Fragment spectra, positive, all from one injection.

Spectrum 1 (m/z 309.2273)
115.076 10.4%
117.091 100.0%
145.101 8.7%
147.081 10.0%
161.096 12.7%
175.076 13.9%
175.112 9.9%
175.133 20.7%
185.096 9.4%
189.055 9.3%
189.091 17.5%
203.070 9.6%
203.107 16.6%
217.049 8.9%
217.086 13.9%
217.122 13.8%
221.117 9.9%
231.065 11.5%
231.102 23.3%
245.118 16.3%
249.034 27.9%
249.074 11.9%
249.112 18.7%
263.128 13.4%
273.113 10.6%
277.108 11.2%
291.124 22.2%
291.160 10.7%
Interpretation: Tentatively PPG (5), CC(O)COC(C)COC(C)COC(C)COC(C)CO or a related isomer (C15H32O6, [M+H]+). Much of the strong signal is not assigned to this ion. RT = 221 s

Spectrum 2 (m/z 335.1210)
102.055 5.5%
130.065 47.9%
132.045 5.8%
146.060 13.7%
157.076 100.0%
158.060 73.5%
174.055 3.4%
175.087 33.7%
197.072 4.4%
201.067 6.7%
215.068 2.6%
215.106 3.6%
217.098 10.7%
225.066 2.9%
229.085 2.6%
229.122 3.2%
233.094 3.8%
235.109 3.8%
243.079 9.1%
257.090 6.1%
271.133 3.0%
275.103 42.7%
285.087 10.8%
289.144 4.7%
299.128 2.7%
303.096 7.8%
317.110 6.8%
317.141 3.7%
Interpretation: Likely calcium adduct ion: CaC8H24N4O6Na+. RT = 215 s

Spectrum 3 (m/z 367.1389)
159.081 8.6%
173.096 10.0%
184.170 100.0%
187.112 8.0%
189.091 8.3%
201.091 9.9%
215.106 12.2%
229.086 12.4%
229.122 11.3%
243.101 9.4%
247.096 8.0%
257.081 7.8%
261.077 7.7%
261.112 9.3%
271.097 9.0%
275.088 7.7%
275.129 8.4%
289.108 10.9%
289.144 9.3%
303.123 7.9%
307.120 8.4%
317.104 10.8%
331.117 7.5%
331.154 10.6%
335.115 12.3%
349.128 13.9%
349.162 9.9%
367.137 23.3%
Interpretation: Ion formula C18H23O8+; adduct and structure open. RT = 217 s

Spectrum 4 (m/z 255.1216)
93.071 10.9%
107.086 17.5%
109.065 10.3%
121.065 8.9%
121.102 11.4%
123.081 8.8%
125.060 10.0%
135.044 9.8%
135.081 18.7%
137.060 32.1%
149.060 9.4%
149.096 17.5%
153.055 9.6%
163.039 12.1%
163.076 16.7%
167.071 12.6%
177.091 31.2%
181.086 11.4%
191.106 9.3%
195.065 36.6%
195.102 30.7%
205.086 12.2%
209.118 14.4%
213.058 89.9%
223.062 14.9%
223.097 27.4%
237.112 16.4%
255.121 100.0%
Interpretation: Neutral losses: H2O to 237.112, CH4O to 223.097, CH2O2 to 209.118, C2H4O2 to 195.102. Low-mass fragments fit 125.060 C7H9O2+, 123.081 C8H11O+, 121.102 C9H13+, 109.065 C7H9O+, 107.086 C8H11+, 93.071 C7H9+. RT = 229 s

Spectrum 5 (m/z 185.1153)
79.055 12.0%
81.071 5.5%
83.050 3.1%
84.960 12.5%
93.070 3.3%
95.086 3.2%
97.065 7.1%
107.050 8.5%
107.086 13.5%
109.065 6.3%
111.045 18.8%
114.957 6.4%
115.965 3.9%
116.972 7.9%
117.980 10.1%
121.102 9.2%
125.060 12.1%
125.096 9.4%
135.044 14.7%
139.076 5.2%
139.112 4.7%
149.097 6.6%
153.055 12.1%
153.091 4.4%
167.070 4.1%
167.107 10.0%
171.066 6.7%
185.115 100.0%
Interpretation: Low-mass fragments fit 111.045 C6H7O2+, 109.065 C7H9O+. RT = 213 s

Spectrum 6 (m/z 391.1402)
81.071 7.6% C6H9+
93.071 7.4% C7H9+
109.065 10.0% C7H9O+
119.086 8.1% C9H11+
123.081 8.0% C8H11O+
125.060 8.6% C7H9O2+
135.081 8.9% C9H11O+
137.060 9.0% C8H9O2+
149.024 100.0% C8H5O3+
161.096 8.6% C11H13O+
165.055 7.7% C9H9O3+
167.034 8.6% C8H7O4+
175.076 7.7% C11H11O2+
191.071 8.3% C11H11O3+
195.066 9.0% C10H11O4+
239.107 10.2% C16H15O2+
285.112 8.3% C17H17O4+
309.087 7.8%
313.072 7.6% C17H13O6+ loss of C3H10O2
313.111 9.7%
327.092 7.3%
327.159 7.8%
355.118 8.0% C20H19O6+ loss of 2 H2O
355.155 7.2%
359.121 14.7%
373.125 15.3%
373.174 13.7%
391.138 43.4% C20H23O8+ (precursor)
Interpretation: Best ion formula, uncertain: C20H23O8+. A better scan would help confirm this. RT = 214 s.
Chance of each structure for C20H22O8 [M+H]+: Cordyanhydride A, CCC=CC1=C(CC(CC)CC2=C(CCC(=O)O)C(=O)OC2=O)C(=O)OC1=O: 10% | something else: 90%

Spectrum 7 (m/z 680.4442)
81.071 8.5% C6H9+
87.045 15.9% C4H7O2+
89.060 100.0% C4H9O2+
99.081 19.5% C6H11O+
107.071 2.3%
113.096 4.2% C7H13O+
131.071 5.7% C6H11O3+
133.086 81.3% C6H13O3+
143.107 11.9% C8H15O2+
151.097 3.1%
175.097 2.5%
177.112 19.2% C8H17O4+
187.133 5.8% C10H19O3+
195.123 3.5%
221.139 2.8%
231.159 4.4% C12H23O4+
239.150 2.6%
283.177 2.0%
663.417 5.7% C30H63O15+ loss of NH3
Interpretation: Tentatively OCCOCCOCCOCCOCCOCCOCCCCOCCOCCOCCOCCOCCOCCOCCO or a related isomer (C30H62O15, [M+NH4]+). Likely class: Organooxygen compounds. RT = 219 s.
Chance of each structure for C30H62O15 [M+NH4]+: CCOCCOCCOCCOCCOCCOCCOCCOCCOCCOCCOCCOCCOCCOCCO: 30% | OCCOCCOCCOCCOCCOCCOCCCCOCCOCCOCCOCCOCCOCCOCCO: 17% | something else: 53%

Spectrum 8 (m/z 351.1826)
173.096 48.3% C12H13O+
189.091 64.4% C12H13O2+
199.112 57.3% C14H15O+
203.107 63.0% C13H15O2+
213.092 59.2%
217.085 61.4%
227.107 74.9%
231.066 51.9%
231.102 84.3% C14H15O3+
245.116 80.6%
255.102 56.6% C16H15O3+ loss of C3H12O3
259.060 66.7%
259.095 62.7%
259.133 51.8% C16H19O3+ loss of C3H8O3
273.077 56.2%
273.113 100.0% C16H17O4+ loss of C3H10O2
273.149 62.2% C17H21O3+ loss of C2H6O3
287.129 50.0% C17H19O4+ loss of C2H8O2
287.165 57.9% C18H23O3+ loss of CH2O2 + H2O
291.087 51.5%
291.124 71.7% C16H19O5+ loss of C3H8O
305.139 49.6% C17H21O5+ loss of C2H6O
315.123 51.4%
315.160 53.9% C19H23O4+ loss of 2 H2O
319.120 72.0%
333.134 90.9%
333.170 85.9% C19H25O5+ loss of H2O
351.181 92.7% C19H27O6+ (precursor)
Interpretation: Best ion formula, uncertain: C19H27O6+. RT = 236 s

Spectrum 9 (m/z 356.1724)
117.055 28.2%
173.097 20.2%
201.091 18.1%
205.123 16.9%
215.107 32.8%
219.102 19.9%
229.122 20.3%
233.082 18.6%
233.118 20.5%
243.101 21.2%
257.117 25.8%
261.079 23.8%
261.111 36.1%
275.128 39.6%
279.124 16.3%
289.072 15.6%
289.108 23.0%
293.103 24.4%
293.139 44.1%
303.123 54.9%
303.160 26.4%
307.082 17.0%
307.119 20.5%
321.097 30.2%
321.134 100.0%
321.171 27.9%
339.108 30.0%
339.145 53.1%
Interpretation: Likely calcium adduct ion: CaC13H32O8+. RT = 212 s

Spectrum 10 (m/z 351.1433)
157.101 30.3% C12H13+
161.096 24.8% C11H13O+
173.096 27.4% C12H13O+
185.096 23.7% C13H13O+
199.112 27.3% C14H15O+
203.107 29.0% C13H15O2+
213.091 32.2% C14H13O2+
217.087 24.8% C13H13O3+
227.107 32.9% C15H15O2+
231.102 35.1% C14H15O3+
245.082 23.3% C14H13O4+
245.117 32.6% C15H17O3+
255.103 24.7% C16H15O3+ loss of C2H8O4
259.096 27.5%
259.132 24.5%
273.113 47.9% C16H17O4+ loss of C2H6O3
273.149 27.7% C17H21O3+ loss of CH2O4
287.129 30.8% C17H19O4+ loss of CH2O2 + H2O
287.165 33.8%
291.088 27.0% C15H15O6+ loss of C3H8O
291.124 36.2% C16H19O5+ loss of C2H4O2
305.139 29.4% C17H21O5+ loss of CH2O2
315.124 24.6% C18H19O5+ loss of 2 H2O
315.160 30.6%
319.121 33.3% C17H19O6+ loss of CH4O
333.134 40.6% C18H21O6+ loss of H2O
333.171 45.2%
351.143 100.0% C18H23O7+ (precursor)
Interpretation: C18H23O7+; most likely C18H22O7 as [M+H]+. No structure assigned. RT = 230 s

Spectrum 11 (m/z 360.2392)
107.086 29.3% C8H11+
149.096 26.8% C10H13O+
159.117 24.5% C12H15+
165.091 23.4% C10H13O2+
179.107 36.2% C11H15O2+
187.112 39.0% C13H15O+
203.144 32.4%
205.123 75.0%
217.159 27.4% C15H21O+
219.102 22.6%
221.154 57.3%
233.117 67.0%
243.175 23.7% C17H23O+
245.154 25.7% C16H21O2+
247.097 23.7%
249.149 43.6% C15H21O3+
251.128 100.0%
261.186 36.0% C17H25O2+ loss of CH9NO4
263.164 22.1% C16H23O3+ loss of C2H11NO3
265.109 28.7%
267.159 64.6% C15H23O4+ loss of C3H11NO2
271.170 25.6% C18H23O2+ loss of H11NO4
289.182 47.0% C18H25O3+ loss of H9NO3
293.104 28.7%
307.192 97.1% C18H27O4+ loss of 2 H2O + NH3
311.114 29.6%
325.130 35.1%
325.201 85.7% C18H29O5+ loss of H2O + NH3
Interpretation: C18H34NO6+; most likely C18H30O6 as [M+NH4]+. No structure assigned. RT = 223 s

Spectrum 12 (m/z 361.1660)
95.050 14.3% C6H7O+
109.065 16.6% C7H9O+
119.086 14.6% C9H11+
135.081 15.0% C9H11O+
137.060 14.3% C8H9O2+
159.081 15.4% C11H11O+
163.076 14.1% C10H11O2+
173.097 19.8% C12H13O+
201.091 14.0% C13H13O2+
227.108 14.4% C15H15O2+
241.087 14.1% C15H13O3+
255.100 18.0%
255.139 19.2% C17H19O2+
283.134 19.4% C18H19O3+ loss of C2H6O3
297.150 21.1% C19H21O3+ loss of CH2O2 + H2O
301.071 13.8%
301.110 19.3%
301.145 16.4% C18H21O4+ loss of C2H4O2
315.125 14.8% C18H19O5+ loss of C2H6O
315.160 21.9% C19H23O4+ loss of CH2O2
325.144 21.4% C20H21O4+ loss of 2 H2O
326.132 15.9%
329.068 14.0%
329.108 14.5%
343.119 27.9%
343.155 47.7% C20H23O5+ loss of H2O
343.192 18.7%
361.165 100.0% C20H25O6+ (precursor)
Interpretation: Best ion formula, uncertain: C20H25O6+. RT = 232 s

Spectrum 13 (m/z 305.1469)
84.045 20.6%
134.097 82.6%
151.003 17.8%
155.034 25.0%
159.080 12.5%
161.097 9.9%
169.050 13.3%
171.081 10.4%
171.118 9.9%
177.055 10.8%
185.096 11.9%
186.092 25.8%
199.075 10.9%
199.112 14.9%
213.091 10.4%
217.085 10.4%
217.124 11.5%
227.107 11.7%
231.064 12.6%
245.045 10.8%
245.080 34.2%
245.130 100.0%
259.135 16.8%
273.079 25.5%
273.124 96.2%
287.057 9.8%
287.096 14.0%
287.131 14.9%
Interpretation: Low-mass fragments fit 134.097 C9H12N+, 84.045 C4H6NO+. RT = 215 s

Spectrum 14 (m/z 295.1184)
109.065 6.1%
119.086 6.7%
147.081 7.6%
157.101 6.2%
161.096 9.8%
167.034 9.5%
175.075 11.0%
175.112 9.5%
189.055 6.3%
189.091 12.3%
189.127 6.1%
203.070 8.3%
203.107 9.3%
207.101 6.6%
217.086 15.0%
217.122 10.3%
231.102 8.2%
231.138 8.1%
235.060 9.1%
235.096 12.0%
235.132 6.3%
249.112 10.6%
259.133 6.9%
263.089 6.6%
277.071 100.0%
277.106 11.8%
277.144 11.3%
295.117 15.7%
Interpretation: Ion formula C15H19O6+; adduct and structure open. RT = 217 s

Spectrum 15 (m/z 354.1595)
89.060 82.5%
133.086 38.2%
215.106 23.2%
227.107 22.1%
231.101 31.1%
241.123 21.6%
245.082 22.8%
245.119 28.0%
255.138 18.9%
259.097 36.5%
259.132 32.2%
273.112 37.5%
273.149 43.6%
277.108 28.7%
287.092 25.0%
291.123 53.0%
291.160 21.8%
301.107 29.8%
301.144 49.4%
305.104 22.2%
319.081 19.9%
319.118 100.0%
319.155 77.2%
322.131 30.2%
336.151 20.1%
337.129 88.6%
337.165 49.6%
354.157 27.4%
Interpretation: Likely calcium adduct ion: CaC13H30O8+. RT = 219 s

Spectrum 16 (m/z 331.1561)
91.055 18.6% C7H7+
95.050 15.7% C6H7O+
119.086 14.6% C9H11+
135.081 19.8% C9H11O+
137.060 62.4% C8H9O2+
147.081 15.7% C10H11O+
149.060 19.5% C9H9O2+
149.097 18.4% C10H13O+
151.076 100.0% C9H11O2+
161.060 18.0% C10H9O2+
163.076 29.4% C10H11O2+
175.076 19.2% C11H11O2+
189.091 31.3% C12H13O2+
193.086 15.8% C11H13O3+
195.081 21.6% C14H11O+
221.078 16.6%
225.128 14.5% C16H17O+
227.107 44.6% C15H15O2+
253.088 15.3% C16H13O3+ loss of C3H10O2
253.123 17.4% C17H17O2+ loss of C2H6O3
255.102 38.6% C16H15O3+ loss of C3H8O2
271.134 15.3% C17H19O3+ loss of C2H4O2
285.113 24.2% C17H17O4+ loss of C2H6O
285.149 17.2% C18H21O3+ loss of CH2O2
287.128 40.5% C17H19O4+ loss of C2H4O
313.108 17.0%
313.145 26.8% C19H21O4+ loss of H2O
331.155 51.2% C19H23O5+ (precursor)
Interpretation: C19H23O5+; most likely C19H22O5 as [M+H]+. No structure assigned. RT = 234 s

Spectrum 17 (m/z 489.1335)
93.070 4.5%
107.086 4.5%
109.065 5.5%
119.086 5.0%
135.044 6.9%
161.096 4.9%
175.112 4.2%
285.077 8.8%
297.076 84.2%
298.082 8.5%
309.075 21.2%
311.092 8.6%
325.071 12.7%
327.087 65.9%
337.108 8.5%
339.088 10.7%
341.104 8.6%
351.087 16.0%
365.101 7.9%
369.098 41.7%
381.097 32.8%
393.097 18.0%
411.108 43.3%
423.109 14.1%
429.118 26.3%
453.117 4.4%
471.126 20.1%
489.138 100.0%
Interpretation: Neutral losses: H2O to 471.126. Low-mass fragments fit 119.086 C9H11+, 109.065 C7H9O+, 107.086 C8H11+, 93.070 C7H9+. Tentative formulas, best first: C23H25N2O8S+, score 0.32. RT = 238 s

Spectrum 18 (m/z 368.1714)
213.092 17.9%
227.107 26.2% C15H15O2+
229.122 18.3% C15H17O2+
231.102 16.7% C14H15O3+
245.117 32.3% C15H17O3+
255.103 21.6% C16H15O3+
255.138 18.0% C17H19O2+
259.133 27.0% C16H19O3+
273.077 21.4% C15H13O5+ loss of C3H13NO2
273.113 39.6% C16H17O4+ loss of C2H9NO3
287.129 50.2% C17H19O4+ loss of CH7NO3
287.165 18.9%
290.105 17.8% C15H16NO5+ loss of C3H10O2
291.124 21.6% C16H19O5+ loss of C2H7NO2
305.139 57.6% C17H21O5+ loss of CH5NO2
305.175 17.5%
315.123 47.9% C18H19O5+ loss of 2 H2O + NH3
315.160 42.3%
319.082 17.9%
319.119 18.1% C17H19O6+ loss of CH7NO
333.097 37.6%
333.134 100.0% C18H21O6+ loss of H2O + NH3
333.171 43.4%
336.110 24.1%
351.107 28.4%
351.145 72.5% C18H23O7+ loss of NH3
351.182 17.0%
368.175 34.3% C18H26NO7+ (precursor)
Interpretation: Best ion formula, uncertain: C18H26NO7+. Another ion of the same compound would help confirm this. RT = 219 s

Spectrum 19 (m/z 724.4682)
81.071 6.4% C6H9+
87.045 16.2% C4H7O2+
89.060 100.0% C4H9O2+
99.081 16.9% C6H11O+
113.097 3.7%
131.071 5.1% C6H11O3+
133.086 75.0% C6H13O3+
143.107 7.0% C8H15O2+
175.097 2.1%
177.113 16.6% C8H17O4+
187.134 4.7% C10H19O3+
195.123 2.7%
221.139 2.7%
231.160 2.5%
283.176 2.7%
707.443 3.8%
Interpretation: Best ion formula, uncertain: C32H70NO16+. RT = 221 s.
Chance of each structure for C32H66O16 [M+NH4]+: OCCOCCOCCOCCOCCOCCOCCOCCCCOCCOCCOCCOCCOCCOCCOCCO (in silico): 11% | CCOCCOCCOCCOCCOCCOCCOCCOCCOCCOCCOCCOCCOCCOCCOCCO: 4% | something else: 85%

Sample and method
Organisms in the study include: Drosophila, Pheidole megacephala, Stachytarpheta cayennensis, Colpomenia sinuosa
Instrument: Q Exactive
Preparation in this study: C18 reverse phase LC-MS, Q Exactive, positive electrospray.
Sample: latitude and longitude as deposited: 21.62 N, 158.02 W; material: seawater dissolved organic matter; extract: methanol (100%); method: C18 reverse phase, positive mode, Q Exactive
Project: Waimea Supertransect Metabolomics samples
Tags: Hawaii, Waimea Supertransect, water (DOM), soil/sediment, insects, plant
